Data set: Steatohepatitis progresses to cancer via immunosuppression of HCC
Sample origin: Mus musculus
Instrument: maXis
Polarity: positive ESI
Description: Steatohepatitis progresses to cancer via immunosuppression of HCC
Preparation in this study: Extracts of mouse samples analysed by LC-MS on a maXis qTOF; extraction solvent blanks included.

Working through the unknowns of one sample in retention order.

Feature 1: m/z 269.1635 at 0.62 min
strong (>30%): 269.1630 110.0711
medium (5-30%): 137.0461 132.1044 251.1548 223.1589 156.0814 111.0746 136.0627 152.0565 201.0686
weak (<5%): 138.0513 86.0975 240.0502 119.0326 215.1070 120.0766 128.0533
Tentative composition C12H21N4O3+. Likely class: Carboxylic acids and derivatives.
Annotated peaks: 86.0975: C5H12N+; 110.0711: C5H8N3+; 120.0766: C3H10N3O2+; 137.0461: C5H5N4O+; 156.0814: C11H10N+; 223.1589: C11H19N4O+; 269.1630: C12H21N4O3+ (precursor)
Candidates for C12H20N4O3 [M+H]+, with the chance of each: 14% Histidinyl-Leucine, CC(C)CC(NC(=O)C(N)Cc1c[nH]cn1)C(=O)O; 10% Histidinyl-Isoleucine, CCC(C)C(NC(=O)C(N)Cc1c[nH]cn1)C(=O)O; 76% none of these

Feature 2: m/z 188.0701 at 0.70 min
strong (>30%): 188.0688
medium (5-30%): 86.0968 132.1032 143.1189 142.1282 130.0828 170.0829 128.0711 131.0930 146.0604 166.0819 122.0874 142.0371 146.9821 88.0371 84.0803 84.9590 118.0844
Precursor loses C2H2O to 146.0604.

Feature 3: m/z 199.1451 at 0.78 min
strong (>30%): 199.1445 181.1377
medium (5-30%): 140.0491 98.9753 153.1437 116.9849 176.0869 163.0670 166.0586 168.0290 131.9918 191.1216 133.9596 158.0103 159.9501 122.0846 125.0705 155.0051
Tentative composition C10H19N2O2+.

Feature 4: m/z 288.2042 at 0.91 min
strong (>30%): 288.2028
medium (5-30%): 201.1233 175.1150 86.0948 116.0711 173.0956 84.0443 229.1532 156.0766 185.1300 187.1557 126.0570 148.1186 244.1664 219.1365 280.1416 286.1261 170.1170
Unassigned.

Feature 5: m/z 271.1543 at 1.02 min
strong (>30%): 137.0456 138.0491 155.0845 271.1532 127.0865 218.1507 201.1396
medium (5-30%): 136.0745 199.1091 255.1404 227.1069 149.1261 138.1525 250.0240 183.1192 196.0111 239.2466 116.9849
No confident match or formula.

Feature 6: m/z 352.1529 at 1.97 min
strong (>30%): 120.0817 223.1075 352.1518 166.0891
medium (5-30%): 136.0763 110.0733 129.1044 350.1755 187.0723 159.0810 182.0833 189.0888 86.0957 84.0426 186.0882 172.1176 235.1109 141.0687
Likely formula C16H21N3O6 ([M+H]+, ion C16H22N3O6+). This scan alone may not settle the call.
Annotated peaks: 86.0957: C5H12N+; 120.0817: C8H10N+; 129.1044: C6H13N2O+; 136.0763: C8H10NO+; 159.0810: C11H11O+; 182.0833: C9H12NO3+; 186.0882: C7H12N3O3+; 187.0723: C7H11N2O4+; 189.0888: C7H13N2O4+; 223.1075: C11H15N2O3+; 235.1109: C12H15N2O3+; 352.1518: C16H22N3O6+ (precursor)
Candidates for C16H21N3O6 [M+H]+, with the chance of each: 9% Glu-Gly-Phe, NC(CCC(=O)O)C(=O)NCC(=O)NC(Cc1ccccc1)C(=O)O; 6% NC(CCC(=O)NCC(=O)NC(Cc1ccccc1)C(=O)O)C(=O)O (in silico); 4% NC(CCC(=O)NC(Cc1ccccc1)C(=O)NCC(=O)O)C(=O)O (in silico); 81% none of these

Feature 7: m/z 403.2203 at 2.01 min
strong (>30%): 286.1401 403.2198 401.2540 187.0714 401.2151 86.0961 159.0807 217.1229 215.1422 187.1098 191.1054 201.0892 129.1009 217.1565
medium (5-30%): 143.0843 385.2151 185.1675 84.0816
Tentative composition C17H31N4O7+. This spectrum alone may not be enough to confirm it.
Annotated peaks: 84.0816: C5H10N+; 86.0961: C5H12N+; 159.0807: C11H11O+; 185.1675: C10H21N2O+; 187.0714: C7H11N2O4+; 187.1098: C8H15N2O3+; 191.1054: C7H15N2O4+; 201.0892: C8H13N2O4+; 217.1229: C14H17O2+; 217.1565: C10H21N2O3+; 286.1401: C12H20N3O5+; 403.2198: C17H31N4O7+ (precursor)

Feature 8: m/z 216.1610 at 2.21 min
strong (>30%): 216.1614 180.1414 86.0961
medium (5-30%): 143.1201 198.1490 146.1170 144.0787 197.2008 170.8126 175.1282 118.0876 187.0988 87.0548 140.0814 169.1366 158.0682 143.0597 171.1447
Tentative composition C11H22NO3+.
